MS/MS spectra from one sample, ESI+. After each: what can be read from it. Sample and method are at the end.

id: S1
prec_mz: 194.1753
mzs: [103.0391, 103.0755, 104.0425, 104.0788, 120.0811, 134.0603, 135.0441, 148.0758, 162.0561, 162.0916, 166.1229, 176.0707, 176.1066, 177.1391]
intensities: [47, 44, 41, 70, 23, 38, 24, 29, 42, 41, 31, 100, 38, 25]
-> Formula: undetermined. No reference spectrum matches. Retention 3.1 min.

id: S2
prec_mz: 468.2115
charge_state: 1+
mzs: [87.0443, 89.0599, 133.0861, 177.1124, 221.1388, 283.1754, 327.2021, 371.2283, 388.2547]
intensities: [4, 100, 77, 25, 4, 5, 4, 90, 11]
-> [M+NH4]+ of C16H34O12S; best candidate, uncertain: O=S(=O)(O)OCCOCCOCCOCCOCCOCCOCCOCCO. Retention 3.1 min.
Annotated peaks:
- 371.2283 = C16H35O9+ (loss of H3NO3S)
- 283.1754 = C12H27O7+
- 177.1124 = C8H17O4+
- 89.0599 = C4H9O2+
Candidates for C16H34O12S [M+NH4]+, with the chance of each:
- O=S(=O)(O)OCCOCCOCCOCCOCCOCCOCCOCCO 66%
- none of these 34%

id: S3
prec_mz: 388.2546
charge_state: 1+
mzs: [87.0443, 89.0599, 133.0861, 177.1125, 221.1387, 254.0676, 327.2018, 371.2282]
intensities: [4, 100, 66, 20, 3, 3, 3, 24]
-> [M+NH4]+ of C16H34O9; best candidate, uncertain: Octaethylene glycol, OCCOCCOCCOCCOCCOCCOCCOCCO. Class: Organooxygen compounds. Retention 3.2 min.
Annotated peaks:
- 371.2282 = C16H35O9+ (loss of NH3)
- 177.1125 = C8H17O4+
- 89.0599 = C4H9O2+
Candidates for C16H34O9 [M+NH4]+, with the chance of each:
- Octaethylene glycol, OCCOCCOCCOCCOCCOCCOCCOCCO 59%
- none of these 41%

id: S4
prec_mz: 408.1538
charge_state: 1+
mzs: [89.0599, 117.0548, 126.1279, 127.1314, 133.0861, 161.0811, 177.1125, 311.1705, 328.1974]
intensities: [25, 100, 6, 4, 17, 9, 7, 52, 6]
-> Likely formula C13H26O11S ([M+NH4]+, ion C13H30NO11S+). Retention 3.1 min.
Annotated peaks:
- 328.1974 = C13H30NO8+ (loss of SO3)
- 311.1705 = C13H27O8+ (loss of H3NO3S)
- 177.1125 = C8H17O4+
- 161.0811 = C7H13O4+
- 117.0548 = C5H9O3+
- 89.0599 = C4H9O2+
Candidates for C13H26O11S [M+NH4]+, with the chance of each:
- COC(=O)COCCOCCOCCOCCOCCOS(=O)(=O)O (in silico) 19%
- none of these 81%

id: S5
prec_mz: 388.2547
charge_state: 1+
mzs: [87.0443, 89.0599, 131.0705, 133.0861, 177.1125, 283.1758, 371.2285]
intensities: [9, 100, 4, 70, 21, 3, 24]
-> [M+NH4]+ of C16H34O9; best candidate, uncertain: Octaethylene glycol, OCCOCCOCCOCCOCCOCCOCCOCCO. Retention 3.1 min.
Annotated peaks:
- 371.2285 = C16H35O9+ (loss of NH3)
- 177.1125 = C8H17O4+
- 89.0599 = C4H9O2+
- 87.0443 = C4H7O2+
Candidates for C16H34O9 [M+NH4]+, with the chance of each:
- Octaethylene glycol, OCCOCCOCCOCCOCCOCCOCCOCCO 59%
- none of these 41%

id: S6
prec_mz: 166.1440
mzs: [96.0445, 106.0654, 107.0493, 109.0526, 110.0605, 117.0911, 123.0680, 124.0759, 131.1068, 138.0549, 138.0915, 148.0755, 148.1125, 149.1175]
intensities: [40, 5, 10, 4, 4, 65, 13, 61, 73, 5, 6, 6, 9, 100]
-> Likely formula C7H16O3 ([M+NH4]+, ion C7H20NO3+). This scan alone may not settle the call. Retention 3.2 min.
Annotated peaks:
- 149.1175 = C7H17O3+ (loss of NH3)
- 131.1068 = C7H15O2+ (loss of H2O + NH3)
- 117.0911 = C6H13O2+ (loss of CH7NO)

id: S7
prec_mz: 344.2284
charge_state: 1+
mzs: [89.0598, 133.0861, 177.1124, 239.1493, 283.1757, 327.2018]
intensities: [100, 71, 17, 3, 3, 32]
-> [M+NH4]+ of C14H30O8; best candidate, uncertain: heptaethylene glycol, OCCOCCOCCOCCOCCOCCOCCO. Retention 3.2 min.
Annotated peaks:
- 327.2018 = C14H31O8+ (loss of NH3)
- 177.1124 = C8H17O4+
- 89.0598 = C4H9O2+
Candidates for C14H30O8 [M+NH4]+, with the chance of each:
- heptaethylene glycol, OCCOCCOCCOCCOCCOCCOCCO 56%
- none of these 44%

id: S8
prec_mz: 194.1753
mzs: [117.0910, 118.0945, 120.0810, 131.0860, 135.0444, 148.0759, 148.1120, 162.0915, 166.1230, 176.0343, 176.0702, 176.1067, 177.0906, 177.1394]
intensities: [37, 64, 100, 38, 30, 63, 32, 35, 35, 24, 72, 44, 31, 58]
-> Formula: undetermined. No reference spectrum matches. Retention 3.2 min.

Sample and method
Source given for the study: environmental samples
Instrument: Q Exactive
Sample: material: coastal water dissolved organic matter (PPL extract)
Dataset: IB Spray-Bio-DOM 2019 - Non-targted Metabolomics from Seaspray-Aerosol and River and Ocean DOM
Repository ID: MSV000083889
